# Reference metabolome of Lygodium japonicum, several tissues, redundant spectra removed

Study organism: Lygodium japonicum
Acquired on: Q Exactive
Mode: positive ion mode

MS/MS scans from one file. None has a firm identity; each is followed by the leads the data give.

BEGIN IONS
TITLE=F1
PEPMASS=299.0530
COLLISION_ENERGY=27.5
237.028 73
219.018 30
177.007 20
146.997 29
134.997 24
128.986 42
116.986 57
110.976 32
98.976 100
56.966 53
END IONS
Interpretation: No formula scored well. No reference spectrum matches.

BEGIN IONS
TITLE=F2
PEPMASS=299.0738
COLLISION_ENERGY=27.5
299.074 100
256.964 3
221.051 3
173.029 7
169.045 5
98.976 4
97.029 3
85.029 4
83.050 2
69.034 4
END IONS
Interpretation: Best ion formula, uncertain: C11H16NaO8+.

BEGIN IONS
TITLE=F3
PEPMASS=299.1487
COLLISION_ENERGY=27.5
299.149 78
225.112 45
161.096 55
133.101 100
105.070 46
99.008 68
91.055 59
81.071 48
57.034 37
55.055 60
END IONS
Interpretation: Ion C15H23O6+, likely [M+H]+ of C15H22O6; structure open. (p = 0.80).
Fragment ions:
299.149 = C15H23O6+ precursor
225.112 = C12H17O4+
161.096 = C11H13O+
133.101 = C10H13+
105.070 = C8H9+
99.008 = C4H3O3+
91.055 = C7H7+
81.071 = C6H9+
57.034 = C3H5O+
55.055 = C4H7+

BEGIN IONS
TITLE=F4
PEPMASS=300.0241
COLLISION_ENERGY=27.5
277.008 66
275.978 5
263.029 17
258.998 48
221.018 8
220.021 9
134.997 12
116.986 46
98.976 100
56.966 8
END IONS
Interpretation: Likely calcium adduct ion: CaC6H14NO10+. (p = 0.62)

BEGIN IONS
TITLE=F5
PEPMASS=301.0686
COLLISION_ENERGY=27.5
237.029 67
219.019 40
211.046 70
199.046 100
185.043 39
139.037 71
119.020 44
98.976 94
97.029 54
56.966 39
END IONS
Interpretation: By mass alone: 97.029 C5H5O2+. No formula scored well. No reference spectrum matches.

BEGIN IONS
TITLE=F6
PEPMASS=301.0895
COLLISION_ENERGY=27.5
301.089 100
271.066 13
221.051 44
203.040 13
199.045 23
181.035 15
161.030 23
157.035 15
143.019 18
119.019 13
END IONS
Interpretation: No formula scored well. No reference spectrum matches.

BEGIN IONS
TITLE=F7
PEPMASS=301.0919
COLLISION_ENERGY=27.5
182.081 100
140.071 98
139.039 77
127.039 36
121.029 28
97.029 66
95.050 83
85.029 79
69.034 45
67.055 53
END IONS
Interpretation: Mass differences fit C6H10O5 to 139.039, C6H12O6 to 121.029. By mass alone: 140.071 C7H10NO2+, 139.039 C7H7O3+, 127.039 C6H7O3+, 97.029 C5H5O2+, 95.050 C6H7O+, 85.029 C4H5O2+, 69.034 C4H5O+, 67.055 C5H7+. No formula scored well. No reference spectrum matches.

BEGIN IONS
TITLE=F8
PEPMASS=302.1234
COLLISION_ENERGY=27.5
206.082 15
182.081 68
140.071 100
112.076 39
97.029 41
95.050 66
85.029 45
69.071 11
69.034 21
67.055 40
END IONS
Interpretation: Ion C13H20NO7+, likely [M+H]+ of C13H19NO7; structure open. (p = 0.86).
Ranked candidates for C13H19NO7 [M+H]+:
CCC1=C(C)C(=O)N(C2OC(CO)C(O)C(O)C2O)C1=O: 0.39
something else: 0.61
Fragment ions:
206.082 = C11H12NO3+
182.081 = C9H12NO3+
140.071 = C7H10NO2+
112.076 = C6H10NO+
97.029 = C5H5O2+
95.050 = C6H7O+
85.029 = C4H5O2+
69.071 = C5H9+
69.034 = C4H5O+
67.055 = C5H7+
